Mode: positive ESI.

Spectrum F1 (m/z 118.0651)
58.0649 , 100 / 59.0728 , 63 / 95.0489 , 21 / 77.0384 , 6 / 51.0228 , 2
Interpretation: Composition C8H8N+; not identified further. Retention time: 629 s.

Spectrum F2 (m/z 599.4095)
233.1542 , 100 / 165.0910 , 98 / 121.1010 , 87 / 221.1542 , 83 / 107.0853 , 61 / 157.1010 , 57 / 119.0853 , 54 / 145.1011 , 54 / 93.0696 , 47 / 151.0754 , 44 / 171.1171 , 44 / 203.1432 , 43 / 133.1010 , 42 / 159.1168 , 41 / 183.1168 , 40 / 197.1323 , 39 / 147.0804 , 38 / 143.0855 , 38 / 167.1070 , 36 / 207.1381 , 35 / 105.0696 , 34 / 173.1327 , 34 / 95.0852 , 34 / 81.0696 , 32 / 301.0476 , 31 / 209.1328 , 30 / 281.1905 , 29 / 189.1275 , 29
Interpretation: Tentative composition C40H55O4+. (p = 0.79). Retention time: 629 s.
Assigned peaks: 81.0696 = C6H9+ | 93.0696 = C7H9+ | 95.0852 = C7H11+ | 105.0696 = C8H9+ | 107.0853 = C8H11+ | 119.0853 = C9H11+ | 121.1010 = C9H13+ | 133.1010 = C10H13+ | 143.0855 = C11H11+ | 145.1011 = C11H13+ | 147.0804 = C10H11O+ | 151.0754 = C9H11O2+ | 157.1010 = C12H13+ | 159.1168 = C12H15+ | 165.0910 = C10H13O2+ | 167.1070 = C10H15O2+ | 171.1171 = C13H15+ | 173.1327 = C13H17+ | 183.1168 = C14H15+ | 189.1275 = C13H17O+ | 197.1323 = C15H17+ | 203.1432 = C14H19O+ | 207.1381 = C13H19O2+ | 209.1328 = C16H17+

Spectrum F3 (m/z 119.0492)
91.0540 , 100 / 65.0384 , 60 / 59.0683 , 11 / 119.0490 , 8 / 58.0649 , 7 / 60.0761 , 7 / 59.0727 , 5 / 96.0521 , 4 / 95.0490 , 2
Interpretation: Composition C8H7O+; not identified further. (p = 0.99). Retention time: 630 s.
Assigned peaks: 65.0384 = C5H5+ loss of C3H2O | 91.0540 = C7H7+ loss of CO | 119.0490 = precursor
Structure candidates, most likely first: Phenylacetic acid, O=C(O)Cc1ccccc1 as [M+H-H2O]+ 30% | Benzofuran, c1ccc2occc2c1 as [M+H]+ 14% | none of these 56%

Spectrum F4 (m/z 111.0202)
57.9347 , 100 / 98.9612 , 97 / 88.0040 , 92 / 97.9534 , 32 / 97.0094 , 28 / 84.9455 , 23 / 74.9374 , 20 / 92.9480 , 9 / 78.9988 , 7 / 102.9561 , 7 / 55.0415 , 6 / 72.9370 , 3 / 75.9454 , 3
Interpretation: Likely inorganic or metal-containing ion. (p = 0.80). Retention time: 635 s.

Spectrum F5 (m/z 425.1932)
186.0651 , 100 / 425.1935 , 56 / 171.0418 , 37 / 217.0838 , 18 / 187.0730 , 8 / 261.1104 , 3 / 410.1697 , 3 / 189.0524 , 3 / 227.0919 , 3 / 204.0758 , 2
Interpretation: C23H30NaO6+; most likely C23H30O6 as [M+Na]+. No structure assigned. Likely class: Benzene and substituted derivatives. (p = 0.83). Retention time: 637 s.
Assigned peaks: 171.0418 = C9H8NaO2+ | 186.0651 = C10H11NaO2+• | 187.0730 = C10H12NaO2+ | 217.0838 = C11H14NaO3+ | 425.1935 = precursor
Structure candidates for C23H30O6 [M+Na]+, most likely first: CC=Cc1ccc(OC(C)C(OC)c2cc(OC)c(OC)c(OC)c2)c(OC)c1 (in silico) 13% | C=CCc1cc(OC)c(OC(C)Cc2cc(OC)c(OC)c(OC)c2)c(OC)c1 8% | none of these 79%

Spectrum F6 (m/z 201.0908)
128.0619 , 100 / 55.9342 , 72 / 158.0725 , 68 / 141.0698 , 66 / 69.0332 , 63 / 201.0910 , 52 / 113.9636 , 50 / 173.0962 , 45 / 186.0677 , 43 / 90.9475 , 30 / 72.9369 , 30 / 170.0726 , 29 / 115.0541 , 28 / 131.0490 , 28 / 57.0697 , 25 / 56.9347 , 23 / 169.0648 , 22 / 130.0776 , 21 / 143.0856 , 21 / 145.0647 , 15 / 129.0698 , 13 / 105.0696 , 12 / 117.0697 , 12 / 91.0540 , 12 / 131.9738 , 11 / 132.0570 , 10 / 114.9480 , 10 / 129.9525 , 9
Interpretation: Tentative composition C13H13O2+. (p = 0.81). Retention time: 637 s.
Assigned peaks: 69.0332 = C4H5O+ | 91.0540 = C7H7+ | 105.0696 = C8H9+ loss of C5H4O2 | 115.0541 = C9H7+ loss of C4H6O2 | 117.0697 = C9H9+ loss of C4H4O2 | 128.0619 = C10H8+• | 129.0698 = C10H9+ loss of C3H4O2 | 130.0776 = C10H10+• | 131.0490 = C9H7O+ loss of C4H6O | 132.0570 = C9H8O+• | 141.0698 = C11H9+ loss of C2H4O2 | 143.0856 = C11H11+ loss of C2H2O2 | 145.0647 = C10H9O+ loss of C3H4O | 158.0725 = C11H10O+• | 169.0648 = C12H9O+ loss of CH4O | 170.0726 = C12H10O+• | 173.0962 = C12H13O+ loss of CO | 186.0677 = C12H10O2+• | 201.0910 = precursor

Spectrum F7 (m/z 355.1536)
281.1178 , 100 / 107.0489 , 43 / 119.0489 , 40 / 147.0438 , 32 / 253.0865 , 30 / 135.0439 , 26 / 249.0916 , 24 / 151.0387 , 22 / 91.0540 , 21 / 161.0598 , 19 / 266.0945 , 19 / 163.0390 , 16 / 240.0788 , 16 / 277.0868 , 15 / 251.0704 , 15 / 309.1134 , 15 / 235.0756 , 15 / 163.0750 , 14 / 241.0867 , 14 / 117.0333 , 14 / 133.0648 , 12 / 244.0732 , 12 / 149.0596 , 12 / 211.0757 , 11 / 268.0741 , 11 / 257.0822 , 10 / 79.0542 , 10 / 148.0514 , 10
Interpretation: C21H23O5+; most likely C21H22O5 as [M+H]+. No structure assigned. (p = 0.77). Retention time: 639 s.
Assigned peaks: 79.0542 = C6H7+ | 91.0540 = C7H7+ | 107.0489 = C7H7O+ | 117.0333 = C8H5O+ | 119.0489 = C8H7O+ | 133.0648 = C9H9O+ | 135.0439 = C8H7O2+ | 147.0438 = C9H7O2+ | 148.0514 = C9H8O2+• | 149.0596 = C9H9O2+ | 151.0387 = C8H7O3+ | 161.0598 = C10H9O2+ | 163.0390 = C9H7O3+ | 163.0750 = C10H11O2+ | 211.0757 = C14H11O2+ | 235.0756 = C16H11O2+ | 244.0732 = C14H12O4+• | 251.0704 = C16H11O3+

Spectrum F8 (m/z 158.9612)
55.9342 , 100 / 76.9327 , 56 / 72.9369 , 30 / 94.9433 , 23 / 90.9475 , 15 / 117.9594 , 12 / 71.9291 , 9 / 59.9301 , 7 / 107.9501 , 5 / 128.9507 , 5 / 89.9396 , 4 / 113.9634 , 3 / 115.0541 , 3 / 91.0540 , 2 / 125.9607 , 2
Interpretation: Likely inorganic or metal-containing ion. (p = 0.80). Retention time: 640 s.

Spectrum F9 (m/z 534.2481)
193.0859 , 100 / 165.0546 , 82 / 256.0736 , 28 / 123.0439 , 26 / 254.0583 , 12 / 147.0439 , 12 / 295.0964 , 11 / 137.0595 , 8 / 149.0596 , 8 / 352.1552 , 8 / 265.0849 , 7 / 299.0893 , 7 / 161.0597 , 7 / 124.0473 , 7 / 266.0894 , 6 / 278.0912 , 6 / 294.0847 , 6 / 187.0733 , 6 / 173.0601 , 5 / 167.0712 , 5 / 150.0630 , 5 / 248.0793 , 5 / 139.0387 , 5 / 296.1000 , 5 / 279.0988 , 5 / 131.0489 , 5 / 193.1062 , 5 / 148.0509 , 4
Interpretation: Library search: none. No formula scored well. Fragments with one fitting formula: 137.0595 C8H9O2+, 123.0439 C7H7O2+. Retention time: 640 s.

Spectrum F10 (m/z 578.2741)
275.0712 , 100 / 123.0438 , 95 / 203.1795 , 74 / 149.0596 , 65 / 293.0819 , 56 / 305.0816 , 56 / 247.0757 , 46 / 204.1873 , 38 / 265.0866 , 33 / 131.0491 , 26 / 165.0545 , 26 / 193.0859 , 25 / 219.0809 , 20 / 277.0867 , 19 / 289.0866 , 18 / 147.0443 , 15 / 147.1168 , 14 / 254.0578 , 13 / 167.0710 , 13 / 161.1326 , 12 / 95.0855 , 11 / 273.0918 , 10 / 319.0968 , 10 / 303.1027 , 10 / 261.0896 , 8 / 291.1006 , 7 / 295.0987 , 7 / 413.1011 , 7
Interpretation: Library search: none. No formula scored well. Fragments with one fitting formula: 161.1326 C12H17+, 147.1168 C11H15+, 123.0438 C7H7O2+, 95.0855 C7H11+. Retention time: 641 s.

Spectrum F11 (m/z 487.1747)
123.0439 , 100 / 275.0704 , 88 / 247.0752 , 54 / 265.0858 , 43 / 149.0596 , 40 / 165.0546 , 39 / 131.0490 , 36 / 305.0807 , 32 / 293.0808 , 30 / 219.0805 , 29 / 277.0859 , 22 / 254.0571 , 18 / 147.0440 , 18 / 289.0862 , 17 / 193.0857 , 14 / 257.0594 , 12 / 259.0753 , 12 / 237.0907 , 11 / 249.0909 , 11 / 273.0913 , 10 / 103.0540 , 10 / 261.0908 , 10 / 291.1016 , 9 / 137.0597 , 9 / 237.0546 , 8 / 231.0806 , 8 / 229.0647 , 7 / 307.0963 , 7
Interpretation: Reads as calcium adduct ion (CaC17H37NO10S+). (p = 0.61). Retention time: 642 s.

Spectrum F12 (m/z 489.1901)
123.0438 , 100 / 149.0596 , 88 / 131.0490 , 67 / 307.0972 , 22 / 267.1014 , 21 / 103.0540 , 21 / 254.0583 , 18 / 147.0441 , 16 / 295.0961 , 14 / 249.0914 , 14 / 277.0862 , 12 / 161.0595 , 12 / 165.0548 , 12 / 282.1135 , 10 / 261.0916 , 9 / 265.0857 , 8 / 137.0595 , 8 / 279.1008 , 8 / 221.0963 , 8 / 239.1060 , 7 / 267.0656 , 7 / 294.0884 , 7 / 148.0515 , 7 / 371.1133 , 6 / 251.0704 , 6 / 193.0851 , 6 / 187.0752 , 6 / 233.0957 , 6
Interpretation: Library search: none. No formula scored well. Fragments with one fitting formula: 137.0595 C8H9O2+, 123.0438 C7H7O2+, 103.0540 C8H7+. Retention time: 645 s.

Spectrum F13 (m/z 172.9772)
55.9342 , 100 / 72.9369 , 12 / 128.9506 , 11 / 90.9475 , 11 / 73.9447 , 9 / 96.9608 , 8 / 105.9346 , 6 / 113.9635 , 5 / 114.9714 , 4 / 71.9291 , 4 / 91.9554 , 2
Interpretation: Likely inorganic or metal-containing ion. (p = 0.80). Retention time: 647 s.

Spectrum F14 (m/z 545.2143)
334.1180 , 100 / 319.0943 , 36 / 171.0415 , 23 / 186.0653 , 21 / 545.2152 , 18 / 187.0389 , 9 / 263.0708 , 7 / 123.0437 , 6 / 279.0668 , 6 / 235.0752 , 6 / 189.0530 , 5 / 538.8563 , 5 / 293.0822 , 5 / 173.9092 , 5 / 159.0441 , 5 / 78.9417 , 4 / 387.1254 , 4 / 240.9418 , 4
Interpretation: C30H34NaO8+; most likely C30H34O8 as [M+Na]+. No structure assigned. Retention time: 648 s.

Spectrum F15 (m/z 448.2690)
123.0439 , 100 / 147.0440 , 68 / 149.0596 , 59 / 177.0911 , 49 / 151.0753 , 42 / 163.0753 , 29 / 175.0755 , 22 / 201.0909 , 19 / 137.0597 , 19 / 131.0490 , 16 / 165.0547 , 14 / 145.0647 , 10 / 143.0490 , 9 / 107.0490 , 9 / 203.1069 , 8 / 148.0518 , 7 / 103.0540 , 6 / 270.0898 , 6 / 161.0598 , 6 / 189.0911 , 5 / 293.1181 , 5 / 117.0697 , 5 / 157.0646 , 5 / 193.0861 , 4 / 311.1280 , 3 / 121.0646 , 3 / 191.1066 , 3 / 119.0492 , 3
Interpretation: C25H38NO6+; most likely C25H34O6 as [M+NH4]+. No structure assigned. (p = 0.89). Retention time: 649 s.
Assigned peaks: 103.0540 = C8H7+ | 107.0490 = C7H7O+ | 117.0697 = C9H9+ | 123.0439 = C7H7O2+ | 131.0490 = C9H7O+ | 137.0597 = C8H9O2+ | 143.0490 = C10H7O+ | 145.0647 = C10H9O+ | 147.0440 = C9H7O2+ | 149.0596 = C9H9O2+ | 151.0753 = C9H11O2+ | 157.0646 = C11H9O+ | 161.0598 = C10H9O2+ | 163.0753 = C10H11O2+ | 165.0547 = C9H9O3+ | 175.0755 = C11H11O2+ | 177.0911 = C11H13O2+ | 189.0911 = C12H13O2+ | 193.0861 = C11H13O3+ | 201.0909 = C13H13O2+ | 203.1069 = C13H15O2+

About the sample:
Species: Piper
Mass spectrometer: Orbitrap ID-X
Preparation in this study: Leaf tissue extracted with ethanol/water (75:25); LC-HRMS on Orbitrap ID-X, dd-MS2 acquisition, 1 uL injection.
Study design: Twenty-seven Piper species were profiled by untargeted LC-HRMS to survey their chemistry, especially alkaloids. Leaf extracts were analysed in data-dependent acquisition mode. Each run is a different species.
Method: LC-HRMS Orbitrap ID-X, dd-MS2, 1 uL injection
Extract: ethanol/water 75:25
Material: leaf
Project: Piper Plants LC-HRMS Screening
